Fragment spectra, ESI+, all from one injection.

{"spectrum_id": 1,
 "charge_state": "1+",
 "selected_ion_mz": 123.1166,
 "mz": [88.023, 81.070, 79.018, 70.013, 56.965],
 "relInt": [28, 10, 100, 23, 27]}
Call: Best ion formula, uncertain: C9H15+. Some main peaks are unassigned, so the spectrum may be mixed. Observed at 315 s.

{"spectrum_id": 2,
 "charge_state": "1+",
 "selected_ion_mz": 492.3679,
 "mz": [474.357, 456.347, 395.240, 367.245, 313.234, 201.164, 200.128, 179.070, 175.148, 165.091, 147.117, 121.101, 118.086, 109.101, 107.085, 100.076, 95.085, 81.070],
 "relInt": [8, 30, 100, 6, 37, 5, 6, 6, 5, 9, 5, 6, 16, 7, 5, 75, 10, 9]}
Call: Composition C29H50NO5+; not identified further. Some main peaks are unassigned, so the spectrum may be mixed. Observed at 316 s.

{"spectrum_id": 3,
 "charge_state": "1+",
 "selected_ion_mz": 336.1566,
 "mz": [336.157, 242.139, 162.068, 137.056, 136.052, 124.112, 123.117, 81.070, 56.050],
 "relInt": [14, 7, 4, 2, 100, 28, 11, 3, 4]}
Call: Best ion formula, uncertain: C15H27ClNO5+. Estimated probability 0.50. Observed at 316 s.
Fragment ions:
- 123.117 C9H15+
- 124.112 C8H14N+
- 136.052 C5H11ClNO+
- 242.139 C12H20NO4+ loss of C3H7ClO
- 336.157 C15H27ClNO5+ precursor
Chance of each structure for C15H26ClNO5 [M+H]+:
- CC1(C)CC(OC(=O)CCC(=O)O)CC(C)(C)N1OCCCl (in silico) 15%
- not listed 85%

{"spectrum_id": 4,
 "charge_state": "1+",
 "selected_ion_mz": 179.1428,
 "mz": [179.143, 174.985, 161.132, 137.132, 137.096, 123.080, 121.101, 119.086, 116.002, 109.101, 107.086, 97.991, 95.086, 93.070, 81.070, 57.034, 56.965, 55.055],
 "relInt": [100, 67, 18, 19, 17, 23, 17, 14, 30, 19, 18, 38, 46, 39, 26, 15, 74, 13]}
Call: Composition C12H19O+; not identified further. Estimated probability 1.00. Observed at 316 s.
Fragment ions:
- 55.055 C4H7+
- 57.034 C3H5O+
- 81.070 C6H9+ loss of C6H10O
- 93.070 C7H9+ loss of C5H10O
- 95.086 C7H11+ loss of C5H8O
- 107.086 C8H11+ loss of C4H8O
- 109.101 C8H13+ loss of C4H6O
- 119.086 C9H11+ loss of C3H8O
- 123.080 C8H11O+ loss of C4H8
- 137.096 C9H13O+ loss of C3H6
- 137.132 C10H17+ loss of C2H2O
- 161.132 C12H17+ loss of H2O
- 179.143 C12H19O+ precursor

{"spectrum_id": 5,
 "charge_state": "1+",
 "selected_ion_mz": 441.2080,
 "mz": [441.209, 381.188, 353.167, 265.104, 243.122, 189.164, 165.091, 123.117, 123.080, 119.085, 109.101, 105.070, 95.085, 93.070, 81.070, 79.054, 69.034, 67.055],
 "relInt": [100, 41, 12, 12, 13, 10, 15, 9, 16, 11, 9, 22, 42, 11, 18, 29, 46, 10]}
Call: C20H34NaO9+; most likely C20H34O9 as [M+Na]+. No structure assigned. Estimated probability 0.90. Observed at 317 s.
Fragment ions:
- 67.055 C5H7+
- 69.034 C4H5O+
- 79.054 C6H7+
- 81.070 C6H9+
- 93.070 C7H9+
- 95.085 C7H11+
- 105.070 C8H9+
- 109.101 C8H13+
- 119.085 C9H11+
- 123.080 C8H11O+
- 123.117 C9H15+
- 165.091 C10H13O2+
- 189.164 C14H21+
- 243.122 C12H19O5+
- 265.104 C12H18NaO5+
- 381.188 C18H30NaO7+ loss of C2H4O2
- 441.209 C20H34NaO9+ precursor

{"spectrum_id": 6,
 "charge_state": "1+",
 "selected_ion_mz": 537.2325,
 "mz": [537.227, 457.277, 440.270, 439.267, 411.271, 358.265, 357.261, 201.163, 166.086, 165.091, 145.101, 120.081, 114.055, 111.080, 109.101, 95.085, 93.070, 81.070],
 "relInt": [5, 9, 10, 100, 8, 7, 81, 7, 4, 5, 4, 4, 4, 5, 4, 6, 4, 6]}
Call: C22H42NaO11S+; most likely C22H42O11S as [M+Na]+. No structure assigned. Estimated probability 0.73. Observed at 318 s.
Fragment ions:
- 81.070 C6H9+
- 95.085 C7H11+
- 109.101 C8H13+
- 111.080 C7H11O+
- 145.101 C11H13+
- 165.091 C10H13O2+
- 201.163 C15H21+
- 357.261 C18H38NaO5+
- 411.271 C21H40NaO6+
- 439.267 C22H40NaO7+ loss of H2O4S
- 457.277 C22H42NaO8+ loss of SO3
Chance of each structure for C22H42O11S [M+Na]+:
- CCCCCCCCCCOCCOCCOCCOCCOC(=O)CC(C(=O)O)S(=O)(=O)O (in silico) 10%
- CCCCCCCCCCOCCOCCOCCOCCOC(=O)C(CC(=O)O)S(=O)(=O)O (in silico) 6%
- O=C(CC(C(=O)O)S(=O)(=O)O)OCCCCCCCCCCCCOCCOCCOCCO 4%
- not listed 80%

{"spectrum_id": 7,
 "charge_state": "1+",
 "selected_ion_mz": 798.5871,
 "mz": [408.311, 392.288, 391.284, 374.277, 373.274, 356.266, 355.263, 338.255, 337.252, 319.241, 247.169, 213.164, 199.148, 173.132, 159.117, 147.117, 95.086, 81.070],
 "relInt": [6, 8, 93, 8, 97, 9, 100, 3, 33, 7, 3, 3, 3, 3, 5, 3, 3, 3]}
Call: Best ion formula, uncertain: C48H80NO8+. Another ion of the same compound would help confirm this. Estimated probability 0.81. Observed at 321 s.
Fragment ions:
- 159.117 C12H15+
- 319.241 C24H31+
- 337.252 C24H33O+
- 355.263 C24H35O2+
- 373.274 C24H37O3+
- 391.284 C24H39O4+
- 408.311 C24H42NO4+

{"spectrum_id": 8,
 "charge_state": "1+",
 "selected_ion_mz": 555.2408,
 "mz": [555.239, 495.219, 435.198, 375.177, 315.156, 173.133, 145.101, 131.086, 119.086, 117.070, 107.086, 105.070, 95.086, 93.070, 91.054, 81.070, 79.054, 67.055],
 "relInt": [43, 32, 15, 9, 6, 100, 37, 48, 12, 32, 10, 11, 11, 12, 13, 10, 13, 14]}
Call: C25H40NaO12+; most likely C25H40O12 as [M+Na]+. No structure assigned. Another ion of the same compound would help confirm this. Estimated probability 0.73. Observed at 321 s.
Fragment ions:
- 67.055 C5H7+
- 79.054 C6H7+
- 81.070 C6H9+
- 91.054 C7H7+
- 93.070 C7H9+
- 95.086 C7H11+
- 105.070 C8H9+
- 107.086 C8H11+
- 117.070 C9H9+
- 119.086 C9H11+
- 131.086 C10H11+
- 145.101 C11H13+
- 173.133 C13H17+
- 315.156 C17H24NaO4+
- 375.177 C19H28NaO6+
- 435.198 C21H32NaO8+
- 495.219 C23H36NaO10+ loss of C2H4O2
- 555.239 C25H40NaO12+ precursor

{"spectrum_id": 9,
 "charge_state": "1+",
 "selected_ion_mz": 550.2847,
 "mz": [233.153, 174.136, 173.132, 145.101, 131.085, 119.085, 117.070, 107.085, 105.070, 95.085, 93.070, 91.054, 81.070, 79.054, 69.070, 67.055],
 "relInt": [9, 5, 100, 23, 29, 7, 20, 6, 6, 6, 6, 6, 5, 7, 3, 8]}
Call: C25H44NO12+; most likely C25H40O12 as [M+NH4]+. No structure assigned. Estimated probability 0.79. Observed at 322 s.
Fragment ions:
- 67.055 C5H7+
- 79.054 C6H7+
- 81.070 C6H9+
- 91.054 C7H7+
- 93.070 C7H9+
- 95.085 C7H11+
- 105.070 C8H9+
- 107.085 C8H11+
- 117.070 C9H9+
- 119.085 C9H11+
- 131.085 C10H11+
- 145.101 C11H13+
- 173.132 C13H17+
- 233.153 C15H21O2+

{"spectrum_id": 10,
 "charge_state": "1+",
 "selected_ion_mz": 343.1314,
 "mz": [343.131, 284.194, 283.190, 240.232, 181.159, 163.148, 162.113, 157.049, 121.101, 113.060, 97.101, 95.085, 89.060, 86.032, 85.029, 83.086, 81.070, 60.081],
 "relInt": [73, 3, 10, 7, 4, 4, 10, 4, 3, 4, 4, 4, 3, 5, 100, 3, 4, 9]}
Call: By mass alone: 162.113 C7H16NO3+, 85.029 C4H5O2+, 60.081 C3H10N+. Possible markers: 85.029 (the acylcarnitine marker). Candidate ion formulas, none certain: C15H23N2O5S+ (score 0.09, explains 80%). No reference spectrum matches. Observed at 322 s.

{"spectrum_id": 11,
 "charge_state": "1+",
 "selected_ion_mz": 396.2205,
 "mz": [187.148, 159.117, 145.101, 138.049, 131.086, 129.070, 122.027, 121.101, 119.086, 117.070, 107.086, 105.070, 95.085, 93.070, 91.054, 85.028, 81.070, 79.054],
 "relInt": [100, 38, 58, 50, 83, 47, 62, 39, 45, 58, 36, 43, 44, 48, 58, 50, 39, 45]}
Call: C21H34NO4S+; most likely C21H33NO4S as [M+H]+. No structure assigned. A better scan would help confirm this. Estimated probability 0.86. Observed at 322 s.
Fragment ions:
- 79.054 C6H7+
- 81.070 C6H9+
- 85.028 C4H5O2+
- 91.054 C7H7+
- 93.070 C7H9+
- 95.085 C7H11+
- 105.070 C8H9+
- 107.086 C8H11+
- 117.070 C9H9+
- 119.086 C9H11+
- 122.027 C3H8NO2S+
- 129.070 C10H9+
- 131.086 C10H11+
- 138.049 C8H10S+•
- 145.101 C11H13+
- 159.117 C12H15+
- 187.148 C14H19+

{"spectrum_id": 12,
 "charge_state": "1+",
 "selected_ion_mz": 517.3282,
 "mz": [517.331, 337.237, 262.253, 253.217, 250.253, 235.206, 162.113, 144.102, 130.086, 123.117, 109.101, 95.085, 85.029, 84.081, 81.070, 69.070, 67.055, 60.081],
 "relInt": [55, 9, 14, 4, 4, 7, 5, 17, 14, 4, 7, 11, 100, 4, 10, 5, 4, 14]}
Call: By mass alone: 162.113 C7H16NO3+, 144.102 C7H14NO2+, 130.086 C6H12NO2+, 109.101 C8H13+, 95.085 C7H11+, 85.029 C4H5O2+, 81.070 C6H9+, 60.081 C3H10N+. Possible markers: 85.029 (the acylcarnitine marker). Formula: undetermined. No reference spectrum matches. Observed at 323 s.

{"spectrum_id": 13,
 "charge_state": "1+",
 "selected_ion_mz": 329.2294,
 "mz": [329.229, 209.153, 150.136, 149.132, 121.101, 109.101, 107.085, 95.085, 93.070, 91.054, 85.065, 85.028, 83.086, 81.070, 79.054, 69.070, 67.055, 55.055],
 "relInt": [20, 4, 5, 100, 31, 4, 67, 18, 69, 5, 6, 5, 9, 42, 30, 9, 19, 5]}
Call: C16H34NaO5+; most likely C16H34O5 as [M+Na]+. No structure assigned. Another ion of the same compound would help confirm this. Estimated probability 0.79. Observed at 324 s.
Fragment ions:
- 55.055 C4H7+
- 67.055 C5H7+
- 69.070 C5H9+
- 79.054 C6H7+
- 81.070 C6H9+
- 83.086 C6H11+
- 85.028 C4H5O2+
- 85.065 C5H9O+
- 91.054 C7H7+
- 93.070 C7H9+
- 95.085 C7H11+
- 107.085 C8H11+
- 109.101 C8H13+
- 149.132 C11H17+
- 329.229 C16H34NaO5+ precursor

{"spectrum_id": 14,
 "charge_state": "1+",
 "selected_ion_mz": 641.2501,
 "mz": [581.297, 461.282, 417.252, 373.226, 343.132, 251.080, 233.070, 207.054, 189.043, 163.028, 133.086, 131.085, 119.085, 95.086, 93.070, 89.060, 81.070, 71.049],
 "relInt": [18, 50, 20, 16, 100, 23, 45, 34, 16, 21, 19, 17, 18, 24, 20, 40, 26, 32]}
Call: By mass alone: 133.086 C6H13O3+, 131.085 C10H11+, 119.085 C9H11+, 95.086 C7H11+, 93.070 C7H9+, 89.060 C4H9O2+, 81.070 C6H9+, 71.049 C4H7O+. Possible markers: 133.086 (polyethylene glycol unit), 89.060 (polyethylene glycol unit). Formula: undetermined. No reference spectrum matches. Observed at 325 s.

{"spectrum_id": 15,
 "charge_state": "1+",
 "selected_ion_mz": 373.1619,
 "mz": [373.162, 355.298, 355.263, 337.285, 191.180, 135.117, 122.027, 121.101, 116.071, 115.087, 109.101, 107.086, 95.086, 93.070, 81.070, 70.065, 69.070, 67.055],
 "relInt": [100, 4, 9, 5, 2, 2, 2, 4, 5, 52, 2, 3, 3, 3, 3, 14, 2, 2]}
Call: By mass alone: 116.071 C5H10NO2+, 115.087 C5H11N2O+, 107.086 C8H11+, 95.086 C7H11+, 93.070 C7H9+, 81.070 C6H9+, 70.065 C4H8N+. Possible markers: 70.065 (proline immonium). Formula: undetermined. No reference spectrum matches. Observed at 325 s.

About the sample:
Sample origin: Homo sapiens
Instrument: Q Exactive
Study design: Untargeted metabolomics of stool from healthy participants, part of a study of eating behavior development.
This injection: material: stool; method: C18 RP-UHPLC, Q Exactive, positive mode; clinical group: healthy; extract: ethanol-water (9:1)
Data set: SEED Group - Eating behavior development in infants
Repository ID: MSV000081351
